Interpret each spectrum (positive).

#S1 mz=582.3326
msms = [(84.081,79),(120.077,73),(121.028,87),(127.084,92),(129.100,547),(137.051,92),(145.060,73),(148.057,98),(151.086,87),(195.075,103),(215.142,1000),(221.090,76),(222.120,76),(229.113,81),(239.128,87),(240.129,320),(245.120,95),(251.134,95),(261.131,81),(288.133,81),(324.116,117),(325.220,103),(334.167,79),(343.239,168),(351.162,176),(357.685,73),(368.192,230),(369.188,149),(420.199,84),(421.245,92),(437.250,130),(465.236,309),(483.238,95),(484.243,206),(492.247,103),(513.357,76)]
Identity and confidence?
C26H44N7O8+; most likely C26H43N7O8 as [M+H]+. No structure assigned. Likely class: Polypeptides. This scan alone may not settle the call. Confidence 0.90. Observed at 1.8 min.
Ranked candidates for C26H43N7O8 [M+H]+: CC(C)C(NC(=O)C1CCCN1C(=O)C(CCCCN)NC(=O)C(CCC(N)=O)NC(=O)C1CCC(=O)N1)C(=O)O (in silico): 0.14; not listed: 0.86

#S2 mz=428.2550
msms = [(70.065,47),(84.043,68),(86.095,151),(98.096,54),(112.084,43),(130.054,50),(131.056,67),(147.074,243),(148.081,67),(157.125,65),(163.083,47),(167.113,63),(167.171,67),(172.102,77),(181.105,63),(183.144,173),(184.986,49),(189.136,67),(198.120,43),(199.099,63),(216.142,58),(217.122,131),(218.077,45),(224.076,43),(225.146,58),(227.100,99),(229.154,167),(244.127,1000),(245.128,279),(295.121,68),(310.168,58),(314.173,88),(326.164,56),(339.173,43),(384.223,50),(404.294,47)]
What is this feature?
C19H34N5O6+; most likely C19H33N5O6 as [M+H]+. No structure assigned. This scan alone may not settle the call. Confidence 0.81. Observed at 1.9 min.
Ranked candidates for C19H33N5O6 [M+H]+: CCC(C)C(NC(=O)C(C)N)C(=O)N1CCCC1C(=O)NC(CCC(N)=O)C(=O)O (in silico): 0.09; CC(C)CC(NC(=O)C(C)N)C(=O)N1CCCC1C(=O)NC(CCC(N)=O)C(=O)O (in silico): 0.06; not listed: 0.85

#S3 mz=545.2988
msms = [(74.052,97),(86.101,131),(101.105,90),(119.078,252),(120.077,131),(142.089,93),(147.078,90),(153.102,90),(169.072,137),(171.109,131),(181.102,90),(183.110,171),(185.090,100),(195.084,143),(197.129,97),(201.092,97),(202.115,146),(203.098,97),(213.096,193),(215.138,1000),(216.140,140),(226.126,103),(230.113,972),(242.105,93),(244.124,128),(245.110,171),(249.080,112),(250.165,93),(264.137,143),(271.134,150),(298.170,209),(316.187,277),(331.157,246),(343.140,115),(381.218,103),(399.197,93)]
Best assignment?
C23H41N6O9+; most likely C23H40N6O9 as [M+H]+. No structure assigned. This scan alone may not settle the call. Confidence 0.82. Observed at 1.9 min.
Ranked candidates for C23H40N6O9 [M+H]+: CC(C)C(NC(=O)C1CCCN1C(=O)C(NC(=O)C(CCC(N)=O)NC(=O)C(N)C(C)O)C(C)O)C(=O)O (in silico): 0.15; not listed: 0.85

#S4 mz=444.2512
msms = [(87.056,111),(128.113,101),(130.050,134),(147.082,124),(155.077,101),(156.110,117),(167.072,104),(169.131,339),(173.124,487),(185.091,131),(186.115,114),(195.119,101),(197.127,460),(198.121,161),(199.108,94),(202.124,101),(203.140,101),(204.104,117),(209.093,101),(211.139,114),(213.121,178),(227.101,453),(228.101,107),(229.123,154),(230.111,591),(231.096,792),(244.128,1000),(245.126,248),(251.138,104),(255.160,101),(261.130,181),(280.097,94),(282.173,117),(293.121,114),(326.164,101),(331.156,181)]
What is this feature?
C19H34N5O7+; most likely C19H33N5O7 as [M+H]+. No structure assigned. This scan alone may not settle the call. Confidence 0.83. Observed at 1.9 min.
Ranked candidates for C19H33N5O7 [M+H]+: CC(C)C(NC(=O)C1CCCN1C(=O)C(NC(=O)C(N)CCC(N)=O)C(C)O)C(=O)O (in silico): 0.11; not listed: 0.89

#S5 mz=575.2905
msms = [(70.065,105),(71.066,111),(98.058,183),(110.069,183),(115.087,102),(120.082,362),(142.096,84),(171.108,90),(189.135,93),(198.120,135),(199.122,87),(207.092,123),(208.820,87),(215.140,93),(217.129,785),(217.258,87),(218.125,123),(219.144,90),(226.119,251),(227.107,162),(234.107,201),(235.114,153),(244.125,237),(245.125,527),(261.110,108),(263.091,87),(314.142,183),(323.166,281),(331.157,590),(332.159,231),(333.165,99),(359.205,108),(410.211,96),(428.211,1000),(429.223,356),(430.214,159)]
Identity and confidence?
Tentative composition C27H39N6O8+. This scan alone may not settle the call. Confidence 0.56. Observed at 2.0 min.
Ranked candidates for C27H38N6O8 [M+H]+: NC(=O)CCC(NC(=O)C1CCCN1C(=O)C1CCCN1C(=O)C(N)Cc1ccccc1)C(=O)NC(CO)C(=O)O: 0.41; not listed: 0.59

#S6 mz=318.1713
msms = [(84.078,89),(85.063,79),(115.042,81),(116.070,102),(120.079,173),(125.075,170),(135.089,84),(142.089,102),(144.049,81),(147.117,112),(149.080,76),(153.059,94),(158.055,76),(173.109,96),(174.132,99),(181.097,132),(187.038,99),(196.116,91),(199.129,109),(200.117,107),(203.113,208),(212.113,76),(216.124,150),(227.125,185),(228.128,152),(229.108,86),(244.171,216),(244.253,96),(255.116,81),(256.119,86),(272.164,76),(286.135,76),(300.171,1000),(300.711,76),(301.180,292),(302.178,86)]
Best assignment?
Precursor loses C2H2O3 to 244.171. Tentative composition C18H24NO4+. This scan alone may not settle the call. Some main peaks are unassigned, so the spectrum may be mixed. Observed at 2.0 min.

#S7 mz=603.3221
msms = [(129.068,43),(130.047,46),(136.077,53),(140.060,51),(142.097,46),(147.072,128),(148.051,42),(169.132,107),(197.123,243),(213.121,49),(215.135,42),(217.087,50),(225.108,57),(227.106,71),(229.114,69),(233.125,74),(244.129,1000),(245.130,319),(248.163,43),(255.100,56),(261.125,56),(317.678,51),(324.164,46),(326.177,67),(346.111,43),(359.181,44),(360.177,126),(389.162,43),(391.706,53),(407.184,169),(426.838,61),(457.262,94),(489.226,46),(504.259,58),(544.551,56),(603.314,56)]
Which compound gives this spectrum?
Tentative composition C29H43N6O8+. This scan alone may not settle the call. Confidence 0.64. Observed at 2.1 min.
Ranked candidates for C29H42N6O8 [M+H]+: CC(C)C(N)C(=O)N1CCCC1C(=O)NC(Cc1ccc(O)cc1)C(=O)N1CCCC1C(=O)NC(CCC(N)=O)C(=O)O: 0.21; not listed: 0.79

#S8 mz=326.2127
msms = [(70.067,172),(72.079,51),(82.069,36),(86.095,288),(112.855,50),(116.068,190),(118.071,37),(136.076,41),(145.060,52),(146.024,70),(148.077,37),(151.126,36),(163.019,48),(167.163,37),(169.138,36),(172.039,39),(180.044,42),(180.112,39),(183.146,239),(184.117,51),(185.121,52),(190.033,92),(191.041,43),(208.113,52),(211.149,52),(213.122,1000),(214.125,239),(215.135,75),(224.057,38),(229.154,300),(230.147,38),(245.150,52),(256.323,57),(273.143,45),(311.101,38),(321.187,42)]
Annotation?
Tentative composition C21H28NO2+. This scan alone may not settle the call. Some main peaks are unassigned, so the spectrum may be mixed. Observed at 2.1 min.

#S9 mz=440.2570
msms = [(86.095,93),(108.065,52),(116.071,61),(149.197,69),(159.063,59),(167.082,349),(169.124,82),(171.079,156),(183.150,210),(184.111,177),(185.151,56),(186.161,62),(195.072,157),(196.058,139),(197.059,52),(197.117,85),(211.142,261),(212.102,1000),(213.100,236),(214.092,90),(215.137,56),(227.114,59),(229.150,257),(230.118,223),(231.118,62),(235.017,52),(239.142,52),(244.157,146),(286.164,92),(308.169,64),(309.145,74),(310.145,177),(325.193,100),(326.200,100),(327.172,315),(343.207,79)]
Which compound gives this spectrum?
Tentative composition C25H34N3O4+. May be an in-source fragment. Confidence 0.79. Observed at 2.1 min.

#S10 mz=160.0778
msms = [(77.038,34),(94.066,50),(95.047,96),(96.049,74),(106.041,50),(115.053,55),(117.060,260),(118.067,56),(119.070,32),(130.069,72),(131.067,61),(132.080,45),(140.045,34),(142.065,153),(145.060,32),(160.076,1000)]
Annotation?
Precursor loses C2H2O to 118.067. Tentative composition C10H10NO+. This scan alone may not settle the call. Observed at 2.1 min.

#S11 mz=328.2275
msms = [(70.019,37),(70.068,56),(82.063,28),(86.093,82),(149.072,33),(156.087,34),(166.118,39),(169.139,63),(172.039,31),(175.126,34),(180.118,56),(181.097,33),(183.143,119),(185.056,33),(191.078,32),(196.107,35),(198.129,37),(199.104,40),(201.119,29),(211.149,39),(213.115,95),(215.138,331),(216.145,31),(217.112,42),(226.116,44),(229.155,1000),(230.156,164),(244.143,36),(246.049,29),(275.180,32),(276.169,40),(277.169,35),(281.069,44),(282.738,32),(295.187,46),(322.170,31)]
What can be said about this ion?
Tentative composition C16H30N3O4+. This scan alone may not settle the call. Confidence 0.81. Observed at 2.2 min.
Ranked candidates for C16H29N3O4 [M+H]+: CCC(C)C(NC(=O)C1CCCN1C(=O)C(N)C(C)C)C(=O)O: 0.11; Ile-Pro-Val, CCC(C)C(N)C(=O)N1CCCC1C(=O)NC(C(=O)O)C(C)C: 0.09; Diprotin B, CC(C)CC(NC(=O)C1CCCN1C(=O)C(N)C(C)C)C(=O)O: 0.05; Leu-Pro-Val, CC(C)CC(N)C(=O)N1CCCC1C(=O)NC(C(=O)O)C(C)C: 0.03; not listed: 0.72

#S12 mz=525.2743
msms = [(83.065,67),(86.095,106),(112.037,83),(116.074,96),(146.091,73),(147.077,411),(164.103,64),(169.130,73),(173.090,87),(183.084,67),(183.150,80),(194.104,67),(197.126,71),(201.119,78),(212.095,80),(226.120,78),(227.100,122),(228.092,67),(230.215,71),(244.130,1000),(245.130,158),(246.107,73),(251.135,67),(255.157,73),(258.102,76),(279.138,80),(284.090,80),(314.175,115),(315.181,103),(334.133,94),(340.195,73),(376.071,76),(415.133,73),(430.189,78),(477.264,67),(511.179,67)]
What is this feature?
C23H37N6O8+; most likely C23H36N6O8 as [M+H]+. No structure assigned. This scan alone may not settle the call. Confidence 0.77. Observed at 2.2 min.

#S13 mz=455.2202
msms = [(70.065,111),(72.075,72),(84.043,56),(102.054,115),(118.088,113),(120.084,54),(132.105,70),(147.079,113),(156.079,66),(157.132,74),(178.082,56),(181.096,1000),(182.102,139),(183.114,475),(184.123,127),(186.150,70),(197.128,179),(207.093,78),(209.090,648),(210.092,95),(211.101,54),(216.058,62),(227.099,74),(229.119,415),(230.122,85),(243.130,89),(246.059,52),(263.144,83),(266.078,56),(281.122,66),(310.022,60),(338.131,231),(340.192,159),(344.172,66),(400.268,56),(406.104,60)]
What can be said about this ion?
C20H31N4O8+; most likely C20H30N4O8 as [M+H]+. No structure assigned. This scan alone may not settle the call. Confidence 0.78. Observed at 2.2 min.
Ranked candidates for C20H30N4O8 [M+H]+: CC(C)C(NC(=O)C1CCCN1C(=O)C(CCC(=O)O)NC(=O)C1CCC(=O)N1)C(=O)O (in silico): 0.16; not listed: 0.84

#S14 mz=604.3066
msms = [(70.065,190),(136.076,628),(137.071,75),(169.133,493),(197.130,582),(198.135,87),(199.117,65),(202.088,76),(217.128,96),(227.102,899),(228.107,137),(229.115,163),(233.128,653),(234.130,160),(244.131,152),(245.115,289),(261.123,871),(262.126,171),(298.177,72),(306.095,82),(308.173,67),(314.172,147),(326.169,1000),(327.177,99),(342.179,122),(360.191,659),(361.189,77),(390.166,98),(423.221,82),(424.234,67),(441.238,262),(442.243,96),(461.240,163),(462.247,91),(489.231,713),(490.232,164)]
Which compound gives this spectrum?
Peaks explained: 489.231 C24H33N4O7+, 261.123 C14H17N2O3+, 227.102 C10H15N2O4+. [M+H]+ of C29H41N5O9; probably beta-casochemotide-1, CC(C)C(NC(=O)C1CCCN1C(=O)C(N)Cc1ccc(O)cc1)C(=O)NC(CCC(=O)O)C(=O)N1CCCC1C(=O)O or a near isomer. Likely class: Polypeptides. Confidence 0.73. Observed at 2.3 min.
Ranked candidates for C29H41N5O9 [M+H]+: beta-casochemotide-1, CC(C)C(NC(=O)C1CCCN1C(=O)C(N)Cc1ccc(O)cc1)C(=O)NC(CCC(=O)O)C(=O)N1CCCC1C(=O)O: 0.73; not listed: 0.27

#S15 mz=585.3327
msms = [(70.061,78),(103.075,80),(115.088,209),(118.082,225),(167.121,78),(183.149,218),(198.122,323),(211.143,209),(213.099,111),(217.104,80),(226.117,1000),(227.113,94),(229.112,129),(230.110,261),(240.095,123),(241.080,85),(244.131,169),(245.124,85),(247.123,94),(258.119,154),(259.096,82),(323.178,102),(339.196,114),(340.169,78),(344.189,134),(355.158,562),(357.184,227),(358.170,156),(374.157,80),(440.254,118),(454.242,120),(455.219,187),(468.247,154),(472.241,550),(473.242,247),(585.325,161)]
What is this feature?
C26H45N6O9+; most likely C26H44N6O9 as [M+H]+. No structure assigned. This scan alone may not settle the call. Confidence 0.86. Observed at 2.3 min.
Ranked candidates for C26H44N6O9 [M+H]+: CCC(C)C(N)C(=O)N1CCCC1C(=O)NC(CCC(N)=O)C(=O)NC(CCC(=O)O)C(=O)NC(C(=O)O)C(C)C (in silico): 0.06; CC(C)CC(N)C(=O)N1CCCC1C(=O)NC(CCC(N)=O)C(=O)NC(CCC(=O)O)C(=O)NC(C(=O)O)C(C)C (in silico): 0.04; not listed: 0.90

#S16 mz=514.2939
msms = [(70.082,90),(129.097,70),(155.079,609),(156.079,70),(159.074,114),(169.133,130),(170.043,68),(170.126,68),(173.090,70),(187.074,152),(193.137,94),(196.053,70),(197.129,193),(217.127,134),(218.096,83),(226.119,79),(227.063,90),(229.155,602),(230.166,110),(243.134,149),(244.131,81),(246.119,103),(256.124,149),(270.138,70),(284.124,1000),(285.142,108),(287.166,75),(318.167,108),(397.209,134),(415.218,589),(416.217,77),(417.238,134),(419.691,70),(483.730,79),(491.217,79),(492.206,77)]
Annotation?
C23H40N5O8+; most likely C23H39N5O8 as [M+H]+. No structure assigned. This scan alone may not settle the call. Confidence 0.87. Observed at 2.3 min.

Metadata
Sample origin: Pseudomonas aeruginosa
Mass spectrometer: microTOF LC
Study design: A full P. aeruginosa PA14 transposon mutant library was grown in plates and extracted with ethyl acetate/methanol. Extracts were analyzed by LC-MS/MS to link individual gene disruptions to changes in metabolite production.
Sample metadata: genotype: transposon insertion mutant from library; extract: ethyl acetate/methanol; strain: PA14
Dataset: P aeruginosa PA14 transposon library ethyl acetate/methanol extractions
